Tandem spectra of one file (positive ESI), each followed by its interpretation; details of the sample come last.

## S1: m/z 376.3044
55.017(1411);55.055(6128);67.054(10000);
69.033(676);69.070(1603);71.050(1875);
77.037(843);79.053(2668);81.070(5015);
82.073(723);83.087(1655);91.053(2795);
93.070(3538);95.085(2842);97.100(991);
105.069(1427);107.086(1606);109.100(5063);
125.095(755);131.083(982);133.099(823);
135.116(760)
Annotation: C20H42NO5+; most likely C20H38O5 as [M+NH4]+. No structure assigned. Likely class: Fatty Acyls. Estimated probability 0.87. RT 2154 s.
Assigned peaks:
- 135.116 = C10H15+
- 125.095 = C8H13O+
- 109.100 = C8H13+
- 107.086 = C8H11+
- 105.069 = C8H9+
- 97.100 = C7H13+
- 95.085 = C7H11+
- 93.070 = C7H9+
- 91.053 = C7H7+
- 81.070 = C6H9+
- 79.053 = C6H7+
- 77.037 = C6H5+
- 71.050 = C4H7O+
- 69.070 = C5H9+
- 69.033 = C4H5O+
- 67.054 = C5H7+
- 55.055 = C4H7+
- 55.017 = C3H3O+

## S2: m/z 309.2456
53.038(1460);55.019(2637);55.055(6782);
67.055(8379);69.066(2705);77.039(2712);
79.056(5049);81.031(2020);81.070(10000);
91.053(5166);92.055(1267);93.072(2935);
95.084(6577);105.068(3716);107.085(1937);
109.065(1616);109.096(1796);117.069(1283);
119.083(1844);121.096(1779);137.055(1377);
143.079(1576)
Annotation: Fragments with one fitting formula: 81.070 C6H9+, 77.039 C6H5+, 67.055 C5H7+, 55.055 C4H7+. RT 2157 s.

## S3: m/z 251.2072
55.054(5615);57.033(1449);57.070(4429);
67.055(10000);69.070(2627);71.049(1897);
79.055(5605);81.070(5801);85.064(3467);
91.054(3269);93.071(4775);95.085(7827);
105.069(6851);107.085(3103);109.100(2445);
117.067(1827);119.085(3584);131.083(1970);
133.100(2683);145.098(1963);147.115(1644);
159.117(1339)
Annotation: Fragments with one fitting formula: 69.070 C5H9+, 57.033 C3H5O+, 55.054 C4H7+. RT 2166 s.

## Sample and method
Organism: Sarcandra hainanensis
MS platform: 6520B Q-TOF LC/MS
Run details: material: plant extract
Data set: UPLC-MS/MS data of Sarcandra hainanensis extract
